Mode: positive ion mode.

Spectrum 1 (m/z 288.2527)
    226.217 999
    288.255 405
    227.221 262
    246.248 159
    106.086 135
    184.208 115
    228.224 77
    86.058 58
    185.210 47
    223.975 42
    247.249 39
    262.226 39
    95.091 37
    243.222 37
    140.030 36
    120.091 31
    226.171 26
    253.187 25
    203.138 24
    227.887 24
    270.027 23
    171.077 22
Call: Tentative composition C16H34NO3+. A better scan would help confirm this. (p = 0.89). Retention 318 s.
Peak assignments: 106.086 C4H12NO2+ loss of C12H22O; 226.217 C14H28NO+ loss of C2H6O2; 288.255 C16H34NO3+ (precursor)

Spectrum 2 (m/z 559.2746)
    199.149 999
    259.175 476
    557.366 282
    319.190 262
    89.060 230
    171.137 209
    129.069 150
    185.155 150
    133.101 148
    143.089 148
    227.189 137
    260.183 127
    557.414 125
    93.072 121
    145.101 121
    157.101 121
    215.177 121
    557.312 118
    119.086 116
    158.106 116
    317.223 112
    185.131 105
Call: Fragments with one fitting formula: 157.101 C12H13+, 145.101 C11H13+, 129.069 C10H9+, 119.086 C9H11+, 89.060 C4H9O2+. Possible markers: 89.060 (polyethylene glycol unit). Formula: undetermined. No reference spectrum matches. Retention 315 s.

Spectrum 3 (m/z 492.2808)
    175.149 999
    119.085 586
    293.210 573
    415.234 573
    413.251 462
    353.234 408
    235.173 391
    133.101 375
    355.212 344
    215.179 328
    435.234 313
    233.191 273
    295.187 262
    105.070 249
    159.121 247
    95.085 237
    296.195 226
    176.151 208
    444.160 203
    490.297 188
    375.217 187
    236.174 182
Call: Tentative composition C30H36F2N3O+. (p = 0.58). Retention 319 s.
Ranked candidates for C30H35F2N3O [M+H]+: CC(C=CC1=C(C)C(Cn2ccnc2)CCC1(C)C)=CC=CC(C)=CC(=O)Nc1cc(F)ccc1F: 4%; CC(C=CC1=C(C)C(Cn2ccnc2)CCC1(C)C)=CC=CC(C)=CC(=O)Nc1ccc(F)c(F)c1: 4%; CC(C=CC1=C(C)C(Cn2ccnc2)CCC1(C)C)=CC=CC(C)=CC(=O)Nc1cc(F)cc(F)c1: 3%; something else: 89%
Peak assignments: 95.085 C7H11+; 119.085 C9H11+; 175.149 C10H20FO+; 296.195 C18H26F2O+•; 355.212 C23H27F2N+•; 435.234 C28H31F2NO+•

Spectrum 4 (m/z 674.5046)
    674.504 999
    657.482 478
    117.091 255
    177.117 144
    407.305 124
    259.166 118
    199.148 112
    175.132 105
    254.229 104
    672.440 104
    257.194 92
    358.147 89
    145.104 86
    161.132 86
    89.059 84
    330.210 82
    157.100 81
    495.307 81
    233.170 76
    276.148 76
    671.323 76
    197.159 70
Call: The ion is C33H72NO12+. A better scan would help confirm this. Retention 317 s.

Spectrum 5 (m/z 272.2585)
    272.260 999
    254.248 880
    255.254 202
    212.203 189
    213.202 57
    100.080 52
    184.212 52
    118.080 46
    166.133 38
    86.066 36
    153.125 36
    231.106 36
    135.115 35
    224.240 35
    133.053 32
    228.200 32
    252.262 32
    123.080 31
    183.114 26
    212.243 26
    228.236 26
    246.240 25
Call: Losses from the precursor: H2O to 254.248. Formula candidates: C16H34NO2+ (score 0.88, explains 31%). If right, neutral C16H33NO2, [M+H]+. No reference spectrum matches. Retention 314 s.

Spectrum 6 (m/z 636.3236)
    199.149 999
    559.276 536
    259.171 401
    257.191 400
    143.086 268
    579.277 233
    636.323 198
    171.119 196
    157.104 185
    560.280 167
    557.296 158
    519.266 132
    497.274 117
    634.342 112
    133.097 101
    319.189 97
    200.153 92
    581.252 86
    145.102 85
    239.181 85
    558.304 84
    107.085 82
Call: Fragments with one fitting formula: 145.102 C11H13+, 143.086 C11H11+, 107.085 C8H11+. Formula: undetermined. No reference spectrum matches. Retention 317 s.

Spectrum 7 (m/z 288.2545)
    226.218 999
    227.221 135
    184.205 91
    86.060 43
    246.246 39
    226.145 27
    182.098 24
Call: Tentative composition C16H34NO3+. A better scan would help confirm this. Retention 316 s.

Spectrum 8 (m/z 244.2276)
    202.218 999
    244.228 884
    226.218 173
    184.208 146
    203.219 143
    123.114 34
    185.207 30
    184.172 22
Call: The ion is C14H30NO2+. A better scan would help confirm this. Retention 314 s.

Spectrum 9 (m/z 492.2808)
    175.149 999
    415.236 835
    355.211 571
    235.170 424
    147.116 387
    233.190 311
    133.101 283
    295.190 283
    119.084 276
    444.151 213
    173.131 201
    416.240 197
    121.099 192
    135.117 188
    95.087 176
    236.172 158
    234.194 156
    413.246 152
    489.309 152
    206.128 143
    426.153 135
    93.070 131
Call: Tentative composition C23H42NO10+. A better scan would help confirm this. Retention 317 s.

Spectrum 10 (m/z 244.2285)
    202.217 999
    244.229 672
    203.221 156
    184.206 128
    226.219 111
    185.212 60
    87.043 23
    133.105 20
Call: Losses from the precursor: C2H2O to 202.217, C2H4O2 to 184.206. Formula candidates: C14H30NO2+ (score 0.49, explains 45%). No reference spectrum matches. Retention 313 s.

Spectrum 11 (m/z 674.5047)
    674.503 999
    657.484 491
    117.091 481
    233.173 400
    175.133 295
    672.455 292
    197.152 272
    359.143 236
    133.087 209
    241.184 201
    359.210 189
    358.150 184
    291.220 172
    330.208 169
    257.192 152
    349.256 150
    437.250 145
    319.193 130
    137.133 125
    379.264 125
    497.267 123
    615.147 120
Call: The ion is C33H72NO12+. A better scan would help confirm this. Retention 318 s.

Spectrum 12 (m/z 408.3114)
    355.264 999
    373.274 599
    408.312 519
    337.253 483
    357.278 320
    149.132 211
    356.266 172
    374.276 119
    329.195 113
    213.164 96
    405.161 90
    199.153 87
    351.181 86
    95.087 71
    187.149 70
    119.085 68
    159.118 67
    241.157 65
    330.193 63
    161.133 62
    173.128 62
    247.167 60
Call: Tentatively 7alpha-hydroxy-3-oxo-5beta-cholan-24-oate, CC(CCC(=O)O)C1CCC2C3C(O)CC4CC(=O)CCC4(C)C3CCC12C or a related isomer (C24H38O4, [M+NH4]+). Likely class: Steroids and steroid derivatives. (p = 0.66). Retention 321 s.
Ranked candidates for C24H38O4 [M+NH4]+: 7alpha-hydroxy-3-oxo-5beta-cholan-24-oate, CC(CCC(=O)O)C1CCC2C3C(O)CC4CC(=O)CCC4(C)C3CCC12C: 40%; 12alpha-hydroxy-3-oxo-5beta-cholan-24-oate, CC(CCC(=O)O)C1CCC2C3CCC4CC(=O)CCC4(C)C3CC(O)C12C: 24%; 3beta-Hydroxy-11-oxo-5beta-cholan-24-oic Acid, CC(CCC(=O)O)C1CCC2C3CCC4CC(O)CCC4(C)C3C(=O)CC12C: 6%; CC(CCC(=O)O)C1CCC2C3CC(=O)C4CC(O)CCC4(C)C3CCC12C: 5%; something else: 25%
Peak assignments: 119.085 C9H11+; 149.132 C11H17+; 161.133 C12H17+; 213.164 C16H21+ loss of C8H21NO4; 337.253 C24H33O+ loss of H9NO3; 355.264 C24H35O2+ loss of 2 H2O + NH3; 373.274 C24H37O3+ loss of H2O + NH3; 408.312 C24H42NO4+ (precursor)

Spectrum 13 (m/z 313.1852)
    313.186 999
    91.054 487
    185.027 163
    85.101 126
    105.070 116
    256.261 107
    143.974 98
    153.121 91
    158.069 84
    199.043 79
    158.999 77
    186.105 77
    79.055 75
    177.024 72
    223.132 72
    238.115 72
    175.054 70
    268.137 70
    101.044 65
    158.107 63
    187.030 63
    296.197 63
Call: Fragments with one fitting formula: 105.070 C8H9+, 91.054 C7H7+, 85.101 C6H13+. Possible markers: 91.054 (benzyl or tropylium). Formula: undetermined. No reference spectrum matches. Retention 315 s.

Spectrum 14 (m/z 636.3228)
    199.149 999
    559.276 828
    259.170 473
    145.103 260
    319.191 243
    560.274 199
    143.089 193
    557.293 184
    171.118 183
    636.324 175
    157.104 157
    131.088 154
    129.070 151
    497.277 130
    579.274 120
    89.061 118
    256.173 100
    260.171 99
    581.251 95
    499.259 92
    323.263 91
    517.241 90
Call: Fragments with one fitting formula: 129.070 C10H9+. Formula: undetermined. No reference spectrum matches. Retention 314 s.

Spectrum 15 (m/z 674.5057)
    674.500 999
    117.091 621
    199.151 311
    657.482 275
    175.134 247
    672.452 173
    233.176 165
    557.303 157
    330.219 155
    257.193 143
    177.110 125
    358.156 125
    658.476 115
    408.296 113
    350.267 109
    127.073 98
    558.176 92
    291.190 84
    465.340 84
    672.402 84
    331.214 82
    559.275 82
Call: The ion is C33H72NO12+. A better scan would help confirm this. Retention 316 s.

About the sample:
Organism or sample type: Homo sapiens
Mass spectrometer: maXis
Study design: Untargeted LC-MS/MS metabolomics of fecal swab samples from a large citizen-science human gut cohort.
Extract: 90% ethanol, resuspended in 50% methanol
Material: feces
Dataset: AmericanGut3K dataset
Tags: Fecal
Accession: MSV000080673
